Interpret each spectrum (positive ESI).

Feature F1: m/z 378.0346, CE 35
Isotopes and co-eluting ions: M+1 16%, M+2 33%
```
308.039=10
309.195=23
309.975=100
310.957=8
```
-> Reads as inorganic or metal-containing ion. It comes off at 171 s.

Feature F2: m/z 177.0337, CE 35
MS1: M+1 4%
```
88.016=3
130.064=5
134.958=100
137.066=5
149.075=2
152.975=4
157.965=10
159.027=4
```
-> Reads as inorganic or metal-containing ion. A better scan would help confirm this. It comes off at 171 s.

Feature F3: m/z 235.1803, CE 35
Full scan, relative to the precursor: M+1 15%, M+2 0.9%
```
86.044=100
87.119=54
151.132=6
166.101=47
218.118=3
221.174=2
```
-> Ion formula probably C14H23N2O+. A better scan would help confirm this. Some main peaks are unassigned, so the spectrum may be mixed. It comes off at 172 s.

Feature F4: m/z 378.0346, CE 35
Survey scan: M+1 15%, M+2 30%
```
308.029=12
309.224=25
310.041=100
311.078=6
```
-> Reads as inorganic or metal-containing ion. A better scan would help confirm this. It comes off at 173 s.

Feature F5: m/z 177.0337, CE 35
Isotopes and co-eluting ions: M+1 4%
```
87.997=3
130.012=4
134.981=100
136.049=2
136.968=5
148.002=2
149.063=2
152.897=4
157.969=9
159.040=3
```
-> Reads as inorganic or metal-containing ion. A better scan would help confirm this. It comes off at 173 s.

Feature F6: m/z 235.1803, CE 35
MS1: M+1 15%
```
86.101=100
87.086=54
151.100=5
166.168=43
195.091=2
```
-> Ion formula probably C14H23N2O+. Some main peaks are unassigned, so the spectrum may be mixed. It comes off at 174 s.

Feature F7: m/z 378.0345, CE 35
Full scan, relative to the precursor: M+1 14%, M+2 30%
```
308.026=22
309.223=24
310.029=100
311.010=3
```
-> Reads as inorganic or metal-containing ion. A better scan would help confirm this. It comes off at 175 s.

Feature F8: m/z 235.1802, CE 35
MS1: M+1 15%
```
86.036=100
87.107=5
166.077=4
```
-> Ion formula probably C14H23N2O+. A better scan would help confirm this. Some main peaks are unassigned, so the spectrum may be mixed. It comes off at 175 s.

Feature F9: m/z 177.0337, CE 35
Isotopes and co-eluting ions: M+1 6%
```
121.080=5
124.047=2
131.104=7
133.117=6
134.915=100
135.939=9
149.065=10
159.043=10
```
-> Reads as inorganic or metal-containing ion. A better scan would help confirm this. It comes off at 176 s.

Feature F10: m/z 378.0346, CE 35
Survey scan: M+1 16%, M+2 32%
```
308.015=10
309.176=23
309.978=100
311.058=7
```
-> Reads as inorganic or metal-containing ion. A better scan would help confirm this. It comes off at 177 s.

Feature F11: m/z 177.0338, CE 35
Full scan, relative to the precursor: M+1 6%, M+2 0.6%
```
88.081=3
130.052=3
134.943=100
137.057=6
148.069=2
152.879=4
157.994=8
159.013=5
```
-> Reads as inorganic or metal-containing ion. A better scan would help confirm this. It comes off at 177 s.

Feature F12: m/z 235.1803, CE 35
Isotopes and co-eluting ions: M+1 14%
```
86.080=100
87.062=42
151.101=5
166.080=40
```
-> Ion formula probably C14H23N2O+. A better scan would help confirm this. Some main peaks are unassigned, so the spectrum may be mixed. It comes off at 178 s.

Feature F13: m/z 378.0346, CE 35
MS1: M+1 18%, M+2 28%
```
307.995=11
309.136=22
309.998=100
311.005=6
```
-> Reads as inorganic or metal-containing ion. A better scan would help confirm this. It comes off at 179 s.

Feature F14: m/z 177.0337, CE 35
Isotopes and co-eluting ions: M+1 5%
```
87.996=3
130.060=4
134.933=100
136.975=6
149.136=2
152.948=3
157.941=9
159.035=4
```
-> Reads as inorganic or metal-containing ion. It comes off at 179 s.

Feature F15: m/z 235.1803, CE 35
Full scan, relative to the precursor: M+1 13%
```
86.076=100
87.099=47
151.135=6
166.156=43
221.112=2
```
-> Ion formula probably C14H23N2O+. A better scan would help confirm this. Some main peaks are unassigned, so the spectrum may be mixed. It comes off at 180 s.

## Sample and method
Listed for the study as a whole: Jatropha curcas, blank sample
Mass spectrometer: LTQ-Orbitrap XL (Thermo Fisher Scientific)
Sample: tissue: fruit; dev stage: stage 2; isolate: KDRI2022_SE15_JC0002
Dataset: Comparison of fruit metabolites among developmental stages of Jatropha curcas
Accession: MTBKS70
